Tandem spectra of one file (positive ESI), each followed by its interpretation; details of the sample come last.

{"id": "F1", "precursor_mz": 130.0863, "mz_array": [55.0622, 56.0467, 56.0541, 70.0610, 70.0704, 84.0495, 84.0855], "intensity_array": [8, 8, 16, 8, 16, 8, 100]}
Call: The ion is C6H12NO2+. This scan alone may not settle the call. Much of the strong signal is not assigned to this ion. Retention 487 s.

{"id": "F2", "precursor_mz": 322.0768, "mz_array": [56.0509, 84.0456, 85.0262, 102.0526, 111.0052, 129.0159, 130.0459, 138.0215, 152.0345, 156.0317, 166.0488, 174.0320, 176.0343, 180.0260, 184.0587, 194.0449, 198.0389, 212.0580, 222.0401, 240.0535, 250.0375, 258.0579], "intensity_array": [14, 85, 19, 17, 5, 5, 30, 9, 12, 26, 20, 7, 12, 12, 17, 99, 5, 100, 22, 17, 5, 7], "annotation": ["", "C4H6NO+", "", "", "", "", "", "", "C7H6NO3+", "", "C8H8NO3+", "", "C9H6NO3+", "", "C8H10NO4+", "C9H8NO4+", "C8H8NO5+", "", "C10H8NO5+", "", "", ""]}
Call: Likely formula C11H15NO10 ([M+H]+, ion C11H16NO10+). Retention 484 s.
Candidates for C11H15NO10 [M+H]+, with the chance of each: O=C(O)CCC(NC(=O)CC(O)(CC(=O)O)C(=O)O)C(=O)O (0.30); O=C(O)CCC(NC(=O)C(O)(CC(=O)O)CC(=O)O)C(=O)O (0.23); NC(CCC(=O)O)C(=O)OC(CC(=O)O)(CC(=O)O)C(=O)O (0.05); something else (0.42)

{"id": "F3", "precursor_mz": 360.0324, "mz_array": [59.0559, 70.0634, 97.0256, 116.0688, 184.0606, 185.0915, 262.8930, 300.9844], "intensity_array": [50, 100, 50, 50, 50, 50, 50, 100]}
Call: The ion is C11H15KNO10+. Another ion of the same compound would help confirm this. The spectrum may be mixed. Retention 484 s.

{"id": "F4", "precursor_mz": 375.2226, "mz_array": [58.0665, 60.0829, 70.0622, 82.0632, 84.0740, 84.0830, 100.0749, 102.0555, 104.1042, 117.1021, 127.0839, 129.1053, 141.0976, 151.0813, 169.0975, 187.1081, 228.1773, 239.1052, 241.1215, 246.1774, 316.1292, 375.2226], "intensity_array": [8, 11, 4, 6, 4, 8, 68, 4, 4, 25, 11, 6, 4, 4, 31, 11, 16, 4, 4, 23, 4, 100], "annotation": ["", "", "", "", "", "", "C5H10NO+", "C4H8NO2+", "", "C5H13N2O+", "", "", "", "", "C8H13N2O2+", "C8H15N2O3+", "", "", "", "", "", "C16H31N4O6+ (precursor)"]}
Call: Best ion formula, uncertain: C16H31N4O6+. This spectrum alone may not be enough to confirm it. Retention 485 s.

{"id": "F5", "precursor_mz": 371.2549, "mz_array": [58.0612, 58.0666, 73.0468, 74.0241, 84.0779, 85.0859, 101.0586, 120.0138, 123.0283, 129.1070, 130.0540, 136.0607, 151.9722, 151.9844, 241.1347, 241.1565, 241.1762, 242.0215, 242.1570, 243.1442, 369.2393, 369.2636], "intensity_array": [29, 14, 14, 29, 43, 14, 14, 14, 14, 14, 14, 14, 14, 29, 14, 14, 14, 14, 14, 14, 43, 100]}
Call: Best ion formula, uncertain: C18H33N4O4+. What was isolated is the M+2 isotope of that ion. Retention 489 s.

{"id": "F6", "precursor_mz": 351.2378, "mz_array": [84.0740, 86.0582, 98.9828, 138.0578, 220.0824, 240.1602], "intensity_array": [100, 100, 100, 100, 100, 100], "annotation": ["", "", "", "", "", "C13H22NO3+"]}
Call: Best ion formula, uncertain: C18H31N4O3+. Another ion of the same compound would help confirm this. Retention 487 s.

{"id": "F7", "precursor_mz": 357.2489, "mz_array": [60.0829, 70.0634, 72.0808, 84.0804, 101.1080, 124.0731, 129.1005, 130.0924, 142.0824, 152.0692, 170.0765, 173.1267, 179.1108, 179.1221, 183.1219, 207.1125, 224.1389, 226.1546, 229.1505, 242.1525, 298.1971, 357.2519], "intensity_array": [3, 17, 39, 21, 5, 10, 5, 3, 22, 5, 7, 5, 3, 7, 3, 7, 7, 3, 21, 7, 5, 100], "annotation": ["", "", "C4H10N+", "C5H10N+", "C5H13N2+", "", "C6H13N2O+", "", "", "", "", "C8H17N2O2+", "", "", "", "", "C11H18N3O2+", "C11H20N3O2+", "", "C16H20NO+", "", "C17H33N4O4+ (precursor)"]}
Call: Best ion formula, uncertain: C17H33N4O4+. This spectrum alone may not be enough to confirm it. Retention 487 s.

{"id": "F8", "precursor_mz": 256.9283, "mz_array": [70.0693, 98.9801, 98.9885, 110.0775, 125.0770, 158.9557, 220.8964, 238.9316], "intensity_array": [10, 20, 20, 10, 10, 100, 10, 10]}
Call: Likely inorganic or metal-containing ion. This scan alone may not settle the call. Retention 487 s.

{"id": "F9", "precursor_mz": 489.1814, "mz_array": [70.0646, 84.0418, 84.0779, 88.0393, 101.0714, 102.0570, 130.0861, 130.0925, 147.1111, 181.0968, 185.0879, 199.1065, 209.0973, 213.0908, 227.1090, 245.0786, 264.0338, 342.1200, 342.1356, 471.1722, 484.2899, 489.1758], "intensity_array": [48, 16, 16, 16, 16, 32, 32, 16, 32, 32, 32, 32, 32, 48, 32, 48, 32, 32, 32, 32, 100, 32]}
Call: Mass differences fit H2O to 471.1722. Fragments with one fitting formula: 147.1111 C6H15N2O2+, 101.0714 C4H9N2O+, 88.0393 C3H6NO2+, 70.0646 C4H8N+. Often a marker: 70.0646 (proline immonium); isomers are possible. The spectrum may be mixed. Retention 487 s.

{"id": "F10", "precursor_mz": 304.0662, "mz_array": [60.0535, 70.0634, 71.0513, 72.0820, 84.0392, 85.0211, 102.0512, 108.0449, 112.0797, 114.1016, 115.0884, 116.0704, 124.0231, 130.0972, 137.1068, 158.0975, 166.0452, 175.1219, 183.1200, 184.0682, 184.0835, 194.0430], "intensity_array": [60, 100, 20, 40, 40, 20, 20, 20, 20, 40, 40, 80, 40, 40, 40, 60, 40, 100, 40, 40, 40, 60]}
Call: The ion is C11H14NO9+. Another ion of the same compound would help confirm this. Much of the strong signal is not assigned to this ion. Retention 484 s.

{"id": "F11", "precursor_mz": 392.1285, "mz_array": [56.0446, 84.0443, 88.0431, 102.0555, 129.0670, 130.0555, 134.0439, 148.0601, 181.0550, 181.0758, 195.0798, 199.0646, 199.0726, 200.0512, 217.0824, 227.0621, 227.0854, 231.1010, 241.0801, 245.0806, 259.0928, 263.0867], "intensity_array": [7, 77, 10, 63, 7, 23, 100, 10, 16, 10, 13, 10, 10, 10, 13, 26, 13, 10, 13, 72, 16, 10], "annotation": ["", "C4H6NO+", "", "C4H8NO2+", "C5H9N2O2+", "", "C4H8NO4+", "C5H10NO4+", "", "C12H9N2+", "", "", "C8H11N2O4+", "C3H10N3O7+", "C8H13N2O5+", "", "C6H15N2O7+", "", "C10H13N2O5+", "", "C10H15N2O6+", "C9H15N2O7+"]}
Call: Best ion formula, uncertain: C14H22N3O10+. Retention 488 s.
Candidates for C14H21N3O10 [M+H]+, with the chance of each: Glu-Glu-Asp, NC(CCC(=O)O)C(=O)NC(CCC(=O)O)C(=O)NC(CC(=O)O)C(=O)O (0.19); Glu-Asp-Glu, NC(CCC(=O)O)C(=O)NC(CC(=O)O)C(=O)NC(CCC(=O)O)C(=O)O (0.09); something else (0.72)

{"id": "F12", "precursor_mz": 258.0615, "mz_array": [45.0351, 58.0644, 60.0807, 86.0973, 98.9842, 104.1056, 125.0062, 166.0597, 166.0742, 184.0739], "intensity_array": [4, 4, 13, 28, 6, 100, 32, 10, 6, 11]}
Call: Formula candidates: C11H16NO2S2+ 0.27. Fragments with one fitting formula: 104.1056 C5H14NO+, 60.0807 C3H10N+. Often a marker: 104.1056 (choline); isomers are possible. The spectrum may be mixed. Retention 484 s.

{"id": "F13", "precursor_mz": 260.1969, "mz_array": [43.0148, 58.0612, 70.0682, 72.0415, 81.0266, 84.0818, 86.0961, 88.0353, 98.9843, 99.0389, 100.0764, 109.0230, 114.0627, 144.0997, 171.1542, 182.9130, 200.9070, 200.9169, 214.1156], "intensity_array": [5, 5, 5, 5, 5, 100, 5, 5, 15, 5, 52, 5, 5, 30, 10, 5, 5, 5, 5], "annotation": ["", "", "", "", "", "C5H10N+", "C5H12N+", "", "", "", "C5H10NO+", "", "", "", "", "", "", "", ""]}
Call: Likely formula C12H25N3O3 ([M+H]+, ion C12H26N3O3+). Likely class: Carboxylic acids and derivatives. This scan alone may not settle the call. Retention 487 s.
Candidates for C12H25N3O3 [M+H]+, with the chance of each: CC(=O)NCCCNCCCCNCCC(=O)O (in silico) (0.19); something else (0.81)

{"id": "F14", "precursor_mz": 421.1099, "mz_array": [70.0657, 97.0242, 112.0559, 140.0180, 162.0282, 168.0648, 179.0432, 192.0612, 192.0788, 193.0460, 193.0577, 209.1012, 209.1093, 234.0820, 260.0980, 269.0508, 269.0715, 288.1115, 324.1168, 356.0630, 386.0764, 404.0767], "intensity_array": [13, 13, 25, 19, 13, 13, 13, 13, 67, 13, 13, 19, 13, 19, 100, 13, 13, 58, 13, 13, 13, 25], "annotation": ["C4H8N+", "", "", "C2H6NO6+", "C3H10NNaO3P+", "C8H10NO3+", "", "", "C7H15NO3P+", "", "", "C8H17O6+", "", "", "", "", "", "C9H24NO5P2+", "C10H24NNaO7P+", "", "", ""]}
Call: Best ion formula, uncertain: C10H28N2NaO10P2+. Another ion of the same compound would help confirm this. Retention 485 s.

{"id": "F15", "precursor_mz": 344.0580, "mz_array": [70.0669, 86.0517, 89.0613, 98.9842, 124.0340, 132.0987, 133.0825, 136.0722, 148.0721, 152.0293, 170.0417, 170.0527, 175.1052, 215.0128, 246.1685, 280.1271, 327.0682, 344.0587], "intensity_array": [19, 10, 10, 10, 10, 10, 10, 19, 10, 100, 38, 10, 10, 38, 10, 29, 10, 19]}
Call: The ion is C11H15NNaO10+. Another ion of the same compound would help confirm this. Retention 484 s.

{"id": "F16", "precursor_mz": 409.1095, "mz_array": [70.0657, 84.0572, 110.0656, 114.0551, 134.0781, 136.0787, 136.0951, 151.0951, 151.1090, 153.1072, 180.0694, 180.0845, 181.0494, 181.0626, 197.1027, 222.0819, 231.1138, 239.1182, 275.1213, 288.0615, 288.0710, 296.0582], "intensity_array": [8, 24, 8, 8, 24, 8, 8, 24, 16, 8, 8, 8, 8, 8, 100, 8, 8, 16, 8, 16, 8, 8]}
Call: Fragments with one fitting formula: 114.0551 C5H8NO2+, 70.0657 C4H8N+. Retention 488 s.

{"id": "F17", "precursor_mz": 189.1594, "mz_array": [56.0520, 60.0797, 67.0548, 72.0785, 74.0713, 84.0818, 85.0652, 86.1000, 130.0893, 144.1115, 144.1419], "intensity_array": [4, 9, 7, 4, 4, 100, 4, 4, 5, 7, 4], "annotation": ["", "C3H10N+", "C5H7+", "", "", "C5H10N+", "", "", "", "", ""]}
Call: The ion is C9H21N2O2+. Likely class: Carboxylic acids and derivatives. This scan alone may not settle the call. Retention 486 s.

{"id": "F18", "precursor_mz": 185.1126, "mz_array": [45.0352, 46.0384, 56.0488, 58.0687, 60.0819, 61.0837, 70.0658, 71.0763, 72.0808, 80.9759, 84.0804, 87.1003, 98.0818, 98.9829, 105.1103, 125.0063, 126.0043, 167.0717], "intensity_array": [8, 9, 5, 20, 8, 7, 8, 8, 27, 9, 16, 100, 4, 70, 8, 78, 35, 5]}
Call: Fragments with one fitting formula: 72.0808 C4H10N+, 70.0658 C4H8N+, 60.0819 C3H10N+. Retention 489 s.

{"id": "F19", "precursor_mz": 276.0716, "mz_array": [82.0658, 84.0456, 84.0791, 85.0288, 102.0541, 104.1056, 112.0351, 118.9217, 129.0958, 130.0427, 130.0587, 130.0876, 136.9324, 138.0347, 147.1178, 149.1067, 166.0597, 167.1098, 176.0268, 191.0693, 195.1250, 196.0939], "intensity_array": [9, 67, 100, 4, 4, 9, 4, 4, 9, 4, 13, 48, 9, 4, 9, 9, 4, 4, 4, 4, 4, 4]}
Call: Best ion formula, uncertain: C10H14NO8+. This spectrum alone may not be enough to confirm it. The spectrum may be mixed. Retention 484 s.

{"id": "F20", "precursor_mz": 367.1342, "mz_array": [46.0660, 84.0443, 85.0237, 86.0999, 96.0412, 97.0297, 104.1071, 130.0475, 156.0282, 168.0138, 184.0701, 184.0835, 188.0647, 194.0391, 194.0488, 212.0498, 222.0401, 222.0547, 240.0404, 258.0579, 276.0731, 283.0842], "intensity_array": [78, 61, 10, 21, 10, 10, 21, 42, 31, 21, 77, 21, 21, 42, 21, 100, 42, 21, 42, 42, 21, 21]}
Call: Possibly a dimer of the ion at 184.0701. Mass differences fit C3H9NO2 to 276.0731. Fragments with one fitting formula: 104.1071 C5H14NO+, 84.0443 C4H6NO+, 46.0660 C2H8N+. Often a marker: 104.1071 (choline), 84.0443 (glutamate or glutamine fragment); isomers are possible. Retention 485 s.

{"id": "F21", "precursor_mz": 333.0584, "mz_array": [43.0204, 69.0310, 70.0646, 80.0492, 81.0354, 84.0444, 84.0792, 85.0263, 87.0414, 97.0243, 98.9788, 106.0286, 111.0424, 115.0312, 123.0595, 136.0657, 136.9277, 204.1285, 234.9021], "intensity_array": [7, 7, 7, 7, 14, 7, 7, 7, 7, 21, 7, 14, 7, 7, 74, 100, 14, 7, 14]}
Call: Fragments with one fitting formula: 84.0792 C5H10N+, 84.0444 C4H6NO+, 80.0492 C5H6N+, 70.0646 C4H8N+. The spectrum may be mixed. Retention 486 s.

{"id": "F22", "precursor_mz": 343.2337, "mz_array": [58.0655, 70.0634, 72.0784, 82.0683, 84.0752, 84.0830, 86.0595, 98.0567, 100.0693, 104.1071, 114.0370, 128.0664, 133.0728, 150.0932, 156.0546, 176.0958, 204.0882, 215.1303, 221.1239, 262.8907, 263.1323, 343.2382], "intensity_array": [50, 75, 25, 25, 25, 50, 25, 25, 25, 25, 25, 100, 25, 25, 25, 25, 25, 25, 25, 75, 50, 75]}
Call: Fragments with one fitting formula: 104.1071 C5H14NO+, 86.0595 C4H8NO+, 58.0655 C3H8N+. Often a marker: 104.1071 (choline); isomers are possible. The spectrum may be mixed. Retention 487 s.

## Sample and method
Source: Homo sapiens
Mass spectrometer: ABI Sciex 6600 TripleTOF
Study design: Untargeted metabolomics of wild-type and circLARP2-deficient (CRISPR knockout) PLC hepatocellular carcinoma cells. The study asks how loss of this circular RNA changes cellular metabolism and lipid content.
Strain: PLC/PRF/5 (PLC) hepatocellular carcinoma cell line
Genotype: wild type
Material: Cultured cells
Sample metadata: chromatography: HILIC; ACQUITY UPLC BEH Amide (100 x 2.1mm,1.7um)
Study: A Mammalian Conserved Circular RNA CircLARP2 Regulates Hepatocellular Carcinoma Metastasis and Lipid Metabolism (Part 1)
